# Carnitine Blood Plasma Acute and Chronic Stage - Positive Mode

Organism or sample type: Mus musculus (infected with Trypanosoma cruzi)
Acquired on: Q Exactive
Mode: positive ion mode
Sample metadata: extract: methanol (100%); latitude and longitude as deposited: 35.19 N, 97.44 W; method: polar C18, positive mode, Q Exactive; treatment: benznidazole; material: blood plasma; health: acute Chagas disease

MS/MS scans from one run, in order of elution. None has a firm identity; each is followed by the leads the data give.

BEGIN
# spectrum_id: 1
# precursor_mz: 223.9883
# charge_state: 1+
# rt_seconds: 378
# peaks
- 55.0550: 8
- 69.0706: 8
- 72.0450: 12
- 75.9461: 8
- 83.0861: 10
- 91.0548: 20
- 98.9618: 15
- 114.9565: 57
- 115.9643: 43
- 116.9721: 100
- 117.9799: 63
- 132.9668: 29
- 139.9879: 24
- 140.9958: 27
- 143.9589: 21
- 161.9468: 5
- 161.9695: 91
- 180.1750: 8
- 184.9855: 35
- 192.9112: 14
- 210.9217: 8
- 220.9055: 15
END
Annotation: Reads as inorganic or metal-containing ion. (p = 0.80)

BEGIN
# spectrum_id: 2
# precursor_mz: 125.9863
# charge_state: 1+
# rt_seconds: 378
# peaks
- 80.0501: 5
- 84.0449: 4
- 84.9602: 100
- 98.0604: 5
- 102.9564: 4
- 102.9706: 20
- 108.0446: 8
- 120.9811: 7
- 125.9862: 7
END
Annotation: Reads as calcium adduct ion (CaC3H4NO2+). (p = 0.65)

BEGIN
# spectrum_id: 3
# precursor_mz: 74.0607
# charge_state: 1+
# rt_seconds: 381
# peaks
- 56.0502: 28 <C3H6N+ (H2O lost)>
- 57.0342: 13 <C3H5O+ (NH3 lost)>
- 57.0706: 1
- 74.0606: 100 <precursor>
END
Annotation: Ion formula probably C3H8NO+. (p = 0.89).
Structure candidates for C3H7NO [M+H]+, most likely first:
  2-aminoprop-2-en-1-ol, C=C(N)CO, p=0.15
  N-Methylacetamide, CNC(C)=O, p=0.11
  Propanamide, CCC(N)=O, p=0.09
  3-aminoprop-2-en-1-ol, NC=CCO, p=0.08
  Aminoacetone, CC(=O)CN, p=0.07
  none of these, p=0.50

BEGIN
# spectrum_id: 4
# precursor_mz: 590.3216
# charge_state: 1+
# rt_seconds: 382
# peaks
- 55.0550: 4 <C4H7+>
- 57.0343: 4 <C3H5O+>
- 67.0549: 23 <C5H7+>
- 71.0736: 12
- 79.0548: 21 <C6H7+>
- 81.0704: 14 <C6H9+>
- 86.0969: 67 <C5H12N+>
- 91.0547: 28 <C7H7+>
- 93.0703: 18 <C7H9+>
- 95.0860: 8 <C7H11+>
- 104.1074: 26 <C5H14NO+>
- 105.0703: 12 <C8H9+>
- 107.0858: 7 <C8H11+>
- 117.0702: 7 <C9H9+>
- 119.0857: 8 <C9H11+>
- 131.0856: 7 <C10H11+>
- 145.1014: 4
- 146.9818: 69 <C2H5NaO4P+>
- 385.2740: 8
- 407.2556: 28
- 531.2485: 100 <C27H41NaO7P+ (C3H9N lost)>
- 590.3216: 33 <precursor>
END
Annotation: Tentatively the lipid LPC 22:6 (C30H50NO7P, [M+Na]+). (p = 0.60)

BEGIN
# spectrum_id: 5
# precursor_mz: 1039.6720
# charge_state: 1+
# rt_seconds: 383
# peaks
- 86.0968: 52 <C5H12N+>
- 98.9844: 5 <H4O4P+>
- 104.1071: 97 <C5H14NO+>
- 124.9997: 32 <C2H6O4P+>
- 184.0730: 100 <C5H15NO4P+>
- 502.3285: 6
- 520.3389: 71
- 1039.6704: 5 <precursor>
END
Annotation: Ion formula probably C52H101N2O14P2+. Class: Glycerophospholipids. (p = 0.80)

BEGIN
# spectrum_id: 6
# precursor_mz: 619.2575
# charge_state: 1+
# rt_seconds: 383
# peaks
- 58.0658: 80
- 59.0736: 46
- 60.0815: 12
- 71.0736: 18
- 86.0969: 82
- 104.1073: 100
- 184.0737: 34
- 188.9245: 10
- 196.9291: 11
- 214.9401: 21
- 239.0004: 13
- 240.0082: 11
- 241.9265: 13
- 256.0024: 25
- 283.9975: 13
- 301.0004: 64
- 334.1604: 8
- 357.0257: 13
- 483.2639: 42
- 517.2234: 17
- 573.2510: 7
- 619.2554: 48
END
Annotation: Low-mass fragments fit 104.1073 C5H14NO+, 86.0969 C5H12N+, 60.0815 C3H10N+, 58.0658 C3H8N+. Commonly read as 104.1073 (choline), though other structures fit. No formula scored well. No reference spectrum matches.

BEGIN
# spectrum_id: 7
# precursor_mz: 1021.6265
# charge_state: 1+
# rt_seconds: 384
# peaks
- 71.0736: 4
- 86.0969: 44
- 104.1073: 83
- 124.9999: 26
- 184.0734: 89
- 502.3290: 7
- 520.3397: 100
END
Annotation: Low-mass fragments fit 104.1073 C5H14NO+, 86.0969 C5H12N+. Commonly read as 104.1073 (choline), though other structures fit. No formula scored well. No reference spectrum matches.

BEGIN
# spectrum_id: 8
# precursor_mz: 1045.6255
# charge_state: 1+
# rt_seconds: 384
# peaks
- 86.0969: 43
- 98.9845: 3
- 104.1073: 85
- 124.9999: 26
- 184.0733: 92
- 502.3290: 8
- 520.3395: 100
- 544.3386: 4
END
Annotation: Low-mass fragments fit 104.1073 C5H14NO+, 86.0969 C5H12N+. Commonly read as 104.1073 (choline), though other structures fit. No formula scored well. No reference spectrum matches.

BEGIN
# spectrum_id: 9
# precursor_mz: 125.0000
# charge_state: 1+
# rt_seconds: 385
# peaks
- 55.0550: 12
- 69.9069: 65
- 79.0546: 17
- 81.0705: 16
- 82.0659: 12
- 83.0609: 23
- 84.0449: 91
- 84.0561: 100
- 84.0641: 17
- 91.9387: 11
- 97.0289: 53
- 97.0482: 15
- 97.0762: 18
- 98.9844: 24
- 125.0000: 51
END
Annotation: No formula scored well. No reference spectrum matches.

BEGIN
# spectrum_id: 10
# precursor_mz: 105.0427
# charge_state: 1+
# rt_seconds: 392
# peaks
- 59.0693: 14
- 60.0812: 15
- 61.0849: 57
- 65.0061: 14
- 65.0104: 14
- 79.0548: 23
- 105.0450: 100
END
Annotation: No formula scored well. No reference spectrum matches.

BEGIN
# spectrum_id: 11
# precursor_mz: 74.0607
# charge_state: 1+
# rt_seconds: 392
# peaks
- 56.0502: 26 <C3H6N+ (H2O lost)>
- 57.0342: 9 <C3H5O+ (NH3 lost)>
- 57.0706: 1
- 74.0606: 100 <precursor>
END
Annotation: Ion formula probably C3H8NO+. (p = 0.89).
Structure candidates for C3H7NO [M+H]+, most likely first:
  2-aminoprop-2-en-1-ol, C=C(N)CO, p=0.15
  N-Methylacetamide, CNC(C)=O, p=0.11
  Propanamide, CCC(N)=O, p=0.09
  3-aminoprop-2-en-1-ol, NC=CCO, p=0.08
  Aminoacetone, CC(=O)CN, p=0.07
  none of these, p=0.50

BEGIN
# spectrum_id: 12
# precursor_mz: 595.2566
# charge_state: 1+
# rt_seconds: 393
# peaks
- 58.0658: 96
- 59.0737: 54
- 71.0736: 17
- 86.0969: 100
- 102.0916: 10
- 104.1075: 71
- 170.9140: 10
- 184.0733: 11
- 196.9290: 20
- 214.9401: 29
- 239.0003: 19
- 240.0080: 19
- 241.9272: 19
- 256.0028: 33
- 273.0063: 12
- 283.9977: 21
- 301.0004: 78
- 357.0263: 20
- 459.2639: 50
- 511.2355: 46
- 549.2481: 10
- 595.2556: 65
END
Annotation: Low-mass fragments fit 104.1075 C5H14NO+, 102.0916 C5H12NO+, 86.0969 C5H12N+, 58.0658 C3H8N+. Commonly read as 104.1075 (choline), though other structures fit. No formula scored well. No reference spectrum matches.

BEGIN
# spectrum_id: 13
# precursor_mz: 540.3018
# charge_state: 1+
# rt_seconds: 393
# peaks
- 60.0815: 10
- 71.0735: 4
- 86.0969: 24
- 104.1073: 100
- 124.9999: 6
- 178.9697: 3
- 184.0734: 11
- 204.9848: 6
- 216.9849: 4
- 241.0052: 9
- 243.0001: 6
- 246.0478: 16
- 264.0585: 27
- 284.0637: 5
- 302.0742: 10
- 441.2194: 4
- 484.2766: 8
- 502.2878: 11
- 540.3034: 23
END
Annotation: Low-mass fragments fit 104.1073 C5H14NO+, 86.0969 C5H12N+, 60.0815 C3H10N+. Commonly read as 104.1073 (choline), though other structures fit. No formula scored well. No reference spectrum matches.

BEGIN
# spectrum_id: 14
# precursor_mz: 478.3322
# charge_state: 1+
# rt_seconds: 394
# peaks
- 56.0502: 3 <C3H6N+>
- 57.0706: 8 <C4H9+>
- 71.0735: 17
- 71.0861: 5 <C5H11+>
- 81.0704: 3
- 85.1016: 3
- 86.0969: 78 <C5H12N+>
- 95.0859: 4 <C7H11+>
- 98.9845: 7 <H4O4P+>
- 124.9999: 22 <C2H6O4P+>
- 136.9998: 3
- 163.0154: 23 <C5H8O4P+>
- 181.0259: 3
- 184.0732: 8 <C5H15NO4P+>
- 419.2556: 5 <C21H40O6P+ (C3H9N lost)>
- 478.3287: 100 <precursor>
END
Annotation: Probably LPC 16:0, C24H50NO7P, as [M+H-H2O]+. (p = 0.80)

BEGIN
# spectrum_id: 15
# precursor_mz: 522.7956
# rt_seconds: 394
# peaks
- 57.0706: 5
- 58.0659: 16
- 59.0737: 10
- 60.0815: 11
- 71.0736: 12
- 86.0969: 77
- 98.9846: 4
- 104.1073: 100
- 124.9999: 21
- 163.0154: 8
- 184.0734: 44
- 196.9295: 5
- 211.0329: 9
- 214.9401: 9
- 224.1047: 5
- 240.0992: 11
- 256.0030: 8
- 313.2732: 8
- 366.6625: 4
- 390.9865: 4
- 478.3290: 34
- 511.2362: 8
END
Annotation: Low-mass fragments fit 104.1073 C5H14NO+, 86.0969 C5H12N+, 60.0815 C3H10N+, 58.0659 C3H8N+, 57.0706 C4H9+. Commonly read as 104.1073 (choline), though other structures fit. No formula scored well. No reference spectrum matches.
